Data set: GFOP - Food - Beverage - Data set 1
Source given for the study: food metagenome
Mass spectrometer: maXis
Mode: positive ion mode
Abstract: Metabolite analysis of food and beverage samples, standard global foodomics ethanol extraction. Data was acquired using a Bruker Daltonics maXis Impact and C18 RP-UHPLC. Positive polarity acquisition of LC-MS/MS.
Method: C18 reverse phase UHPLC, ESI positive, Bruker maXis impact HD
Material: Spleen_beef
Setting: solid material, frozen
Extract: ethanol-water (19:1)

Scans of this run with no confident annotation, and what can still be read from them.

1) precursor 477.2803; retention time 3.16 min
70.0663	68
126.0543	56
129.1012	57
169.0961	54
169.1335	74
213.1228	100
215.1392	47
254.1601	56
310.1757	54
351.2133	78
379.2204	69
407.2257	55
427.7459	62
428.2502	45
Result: By mass alone: 70.0663 C4H8N+. Candidate ion formulas, none certain: C22H41N2O9+ (91% of fragment height).

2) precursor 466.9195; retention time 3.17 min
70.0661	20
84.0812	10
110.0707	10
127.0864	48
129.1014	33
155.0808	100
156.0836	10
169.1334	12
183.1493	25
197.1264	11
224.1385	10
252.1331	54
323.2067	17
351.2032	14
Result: By mass alone: 84.0812 C5H10N+, 70.0661 C4H8N+.

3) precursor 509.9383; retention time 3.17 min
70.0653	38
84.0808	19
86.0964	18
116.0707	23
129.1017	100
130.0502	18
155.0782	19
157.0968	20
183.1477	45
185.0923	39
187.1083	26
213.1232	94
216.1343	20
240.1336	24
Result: By mass alone: 116.0707 C5H10NO2+, 86.0964 C5H12N+, 84.0808 C5H10N+, 70.0653 C4H8N+.

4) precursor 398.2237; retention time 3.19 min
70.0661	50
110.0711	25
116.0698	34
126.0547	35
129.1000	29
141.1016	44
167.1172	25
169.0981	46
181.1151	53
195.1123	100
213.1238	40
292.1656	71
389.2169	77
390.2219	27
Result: By mass alone: 116.0698 C5H10NO2+, 70.0661 C4H8N+.

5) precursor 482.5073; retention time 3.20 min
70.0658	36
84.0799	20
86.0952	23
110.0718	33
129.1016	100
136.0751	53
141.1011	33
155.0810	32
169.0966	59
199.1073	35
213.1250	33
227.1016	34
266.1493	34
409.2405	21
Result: By mass alone: 86.0952 C5H12N+, 84.0799 C5H10N+, 70.0658 C4H8N+.

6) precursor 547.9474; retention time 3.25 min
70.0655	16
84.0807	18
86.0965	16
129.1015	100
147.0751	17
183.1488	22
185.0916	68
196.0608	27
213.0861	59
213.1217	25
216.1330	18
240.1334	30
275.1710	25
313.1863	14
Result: By mass alone: 147.0751 C5H11N2O3+, 86.0965 C5H12N+, 84.0807 C5H10N+, 70.0655 C4H8N+.

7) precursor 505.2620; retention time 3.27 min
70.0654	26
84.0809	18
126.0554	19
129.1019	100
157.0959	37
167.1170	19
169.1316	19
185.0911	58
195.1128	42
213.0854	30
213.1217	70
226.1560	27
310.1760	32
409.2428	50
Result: By mass alone: 84.0809 C5H10N+, 70.0654 C4H8N+.

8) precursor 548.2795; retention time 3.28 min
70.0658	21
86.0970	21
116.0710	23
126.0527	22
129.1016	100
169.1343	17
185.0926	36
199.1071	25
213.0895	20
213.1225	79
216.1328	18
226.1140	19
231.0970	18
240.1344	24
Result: By mass alone: 116.0710 C5H10NO2+, 86.0970 C5H12N+, 70.0658 C4H8N+.

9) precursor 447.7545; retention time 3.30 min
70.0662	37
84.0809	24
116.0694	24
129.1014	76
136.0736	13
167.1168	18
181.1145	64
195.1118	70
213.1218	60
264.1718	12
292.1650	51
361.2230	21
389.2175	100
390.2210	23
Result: By mass alone: 116.0694 C5H10NO2+, 84.0809 C5H10N+, 70.0662 C4H8N+.

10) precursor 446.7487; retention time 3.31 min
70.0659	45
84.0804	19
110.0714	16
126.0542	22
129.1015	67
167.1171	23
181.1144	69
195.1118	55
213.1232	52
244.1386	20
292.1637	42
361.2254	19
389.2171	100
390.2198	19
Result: By mass alone: 84.0804 C5H10N+, 70.0659 C4H8N+.

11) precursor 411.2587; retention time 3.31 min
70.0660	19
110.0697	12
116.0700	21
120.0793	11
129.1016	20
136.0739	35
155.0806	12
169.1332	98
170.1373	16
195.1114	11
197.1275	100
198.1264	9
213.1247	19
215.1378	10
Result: By mass alone: 116.0700 C5H10NO2+, 70.0660 C4H8N+.

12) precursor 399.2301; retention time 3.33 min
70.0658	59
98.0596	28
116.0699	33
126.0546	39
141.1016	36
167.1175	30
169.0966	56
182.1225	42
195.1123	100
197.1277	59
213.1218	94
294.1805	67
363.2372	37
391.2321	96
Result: By mass alone: 116.0699 C5H10NO2+, 70.0658 C4H8N+.

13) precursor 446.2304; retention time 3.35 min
70.0659	60	C4H8N+
110.0706	89	C5H8N3+
126.0543	31	C6H8NO2+
129.1011	44	C6H13N2O+
141.1025	32	C7H13N2O+
169.1321	100	C9H17N2O+
183.1494	31	C10H19N2O+
195.1116	51	C10H15N2O2+
197.1265	38	C10H17N2O2+
213.1234	42	C10H17N2O3+
331.1671	51
356.1443	37
389.2162	53
396.1516	35
Result: Likely formula C23H31N3O6 ([M+H]+, ion C23H32N3O6+). A better scan would help confirm this. Estimated probability 0.82.
Candidates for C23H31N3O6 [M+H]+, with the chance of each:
- COc1cc(C(=O)NCCCCNCCCNC(=O)c2ccc(O)c(OC)c2)ccc1O (in silico): 0.11
- O=C(Cc1ccc(O)c(O)c1)NCCCCNCCCNC(=O)Cc1ccc(O)c(O)c1: 0.09
- COc1cccc(C(=O)NCCCCNCCCNC(=O)c2cccc(OC)c2O)c1O (in silico): 0.03
- not listed: 0.77

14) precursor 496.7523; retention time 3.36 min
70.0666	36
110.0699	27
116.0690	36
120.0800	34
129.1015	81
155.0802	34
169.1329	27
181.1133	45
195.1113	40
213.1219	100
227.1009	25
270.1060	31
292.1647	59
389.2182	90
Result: By mass alone: 116.0690 C5H10NO2+, 70.0666 C4H8N+.

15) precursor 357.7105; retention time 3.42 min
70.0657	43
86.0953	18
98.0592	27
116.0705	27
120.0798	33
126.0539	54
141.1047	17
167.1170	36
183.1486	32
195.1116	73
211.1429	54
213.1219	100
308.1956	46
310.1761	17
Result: By mass alone: 116.0705 C5H10NO2+, 86.0953 C5H12N+, 70.0657 C4H8N+.

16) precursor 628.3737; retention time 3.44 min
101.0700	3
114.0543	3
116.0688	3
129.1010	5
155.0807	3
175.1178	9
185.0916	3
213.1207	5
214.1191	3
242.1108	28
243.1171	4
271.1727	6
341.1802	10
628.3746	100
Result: By mass alone: 116.0688 C5H10NO2+, 101.0700 C4H9N2O+.

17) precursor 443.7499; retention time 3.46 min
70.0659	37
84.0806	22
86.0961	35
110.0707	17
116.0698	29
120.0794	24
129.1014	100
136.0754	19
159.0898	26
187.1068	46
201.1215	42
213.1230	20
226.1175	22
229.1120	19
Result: By mass alone: 116.0698 C5H10NO2+, 86.0961 C5H12N+, 84.0806 C5H10N+, 70.0659 C4H8N+.

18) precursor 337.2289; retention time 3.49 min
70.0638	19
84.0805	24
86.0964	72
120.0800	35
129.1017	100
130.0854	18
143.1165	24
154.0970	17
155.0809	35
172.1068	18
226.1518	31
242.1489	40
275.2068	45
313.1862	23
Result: By mass alone: 86.0964 C5H12N+, 84.0805 C5H10N+, 70.0638 C4H8N+.

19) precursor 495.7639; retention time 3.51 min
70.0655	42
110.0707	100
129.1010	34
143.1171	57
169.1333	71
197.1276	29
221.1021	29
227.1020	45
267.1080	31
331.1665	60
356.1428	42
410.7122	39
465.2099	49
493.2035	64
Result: By mass alone: 70.0655 C4H8N+.

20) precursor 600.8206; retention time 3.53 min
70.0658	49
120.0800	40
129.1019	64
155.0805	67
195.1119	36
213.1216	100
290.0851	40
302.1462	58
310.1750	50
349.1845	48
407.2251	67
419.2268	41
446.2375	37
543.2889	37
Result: By mass alone: 70.0658 C4H8N+.

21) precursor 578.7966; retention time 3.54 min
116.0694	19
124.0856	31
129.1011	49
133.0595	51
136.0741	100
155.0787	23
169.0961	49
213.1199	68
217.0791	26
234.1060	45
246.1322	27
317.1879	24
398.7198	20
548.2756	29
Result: By mass alone: 116.0694 C5H10NO2+.

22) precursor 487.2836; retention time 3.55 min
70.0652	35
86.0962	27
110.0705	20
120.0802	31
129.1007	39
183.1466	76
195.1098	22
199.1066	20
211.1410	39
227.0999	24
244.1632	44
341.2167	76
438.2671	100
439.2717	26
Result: By mass alone: 86.0962 C5H12N+, 70.0652 C4H8N+.

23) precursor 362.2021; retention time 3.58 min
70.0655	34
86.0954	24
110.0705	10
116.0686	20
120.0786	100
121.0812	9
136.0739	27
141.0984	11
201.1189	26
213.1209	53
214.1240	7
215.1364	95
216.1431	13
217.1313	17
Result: Neutral losses: C6H10O4 to 216.1431. By mass alone: 86.0954 C5H12N+, 70.0655 C4H8N+.

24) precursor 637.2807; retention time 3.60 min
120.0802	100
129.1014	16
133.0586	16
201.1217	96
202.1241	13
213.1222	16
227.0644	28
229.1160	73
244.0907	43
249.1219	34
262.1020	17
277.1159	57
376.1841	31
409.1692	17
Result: Unassigned.

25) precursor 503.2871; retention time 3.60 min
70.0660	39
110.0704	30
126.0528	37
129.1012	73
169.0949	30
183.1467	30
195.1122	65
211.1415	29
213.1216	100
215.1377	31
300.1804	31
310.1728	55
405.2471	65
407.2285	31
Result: By mass alone: 70.0660 C4H8N+.

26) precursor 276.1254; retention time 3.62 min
93.0703	19	C7H9+
107.0831	15
109.1007	26	C8H13+
132.0102	38	C4H6NO2S+
135.0802	19	C9H11O+
137.0958	21	C9H13O+
151.0567	22	C9H11S+
154.1223	100	C9H16NO+
172.1347	22
177.0733	13	C11H13S+ (CH9NO4 lost)
212.1104	81	C11H18NOS+ (CH2O2 + H2O lost)
230.1221	45	C11H20NO2S+ (CH2O2 lost)
258.1154	20	C12H20NO3S+ (H2O lost)
276.1259	21	precursor
Result: Tentatively 2-(7-carboxyheptyl)-1,3-thiazolidine-4-carboxylic acid, O=C(O)CCCCCCCC1NC(C(=O)O)CS1 (C12H21NO4S, [M+H]+). Estimated probability 0.66.
Candidates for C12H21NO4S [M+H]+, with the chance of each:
- 2-(7-carboxyheptyl)-1,3-thiazolidine-4-carboxylic acid, O=C(O)CCCCCCCC1NC(C(=O)O)CS1: 0.66
- not listed: 0.34

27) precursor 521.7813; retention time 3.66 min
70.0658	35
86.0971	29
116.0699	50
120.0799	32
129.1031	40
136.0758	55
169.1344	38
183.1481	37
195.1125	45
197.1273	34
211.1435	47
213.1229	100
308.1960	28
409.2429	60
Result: By mass alone: 129.1031 C6H13N2O+, 116.0699 C5H10NO2+, 86.0971 C5H12N+, 70.0658 C4H8N+.

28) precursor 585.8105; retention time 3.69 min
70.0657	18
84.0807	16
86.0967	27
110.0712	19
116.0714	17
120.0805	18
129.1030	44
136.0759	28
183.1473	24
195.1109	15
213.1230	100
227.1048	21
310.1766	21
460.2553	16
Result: By mass alone: 116.0714 C5H10NO2+, 86.0967 C5H12N+, 84.0807 C5H10N+, 70.0657 C4H8N+.

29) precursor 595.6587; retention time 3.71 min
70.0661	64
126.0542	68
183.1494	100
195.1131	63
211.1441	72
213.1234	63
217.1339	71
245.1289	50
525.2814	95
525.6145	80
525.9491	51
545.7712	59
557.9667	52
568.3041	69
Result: By mass alone: 70.0661 C4H8N+.
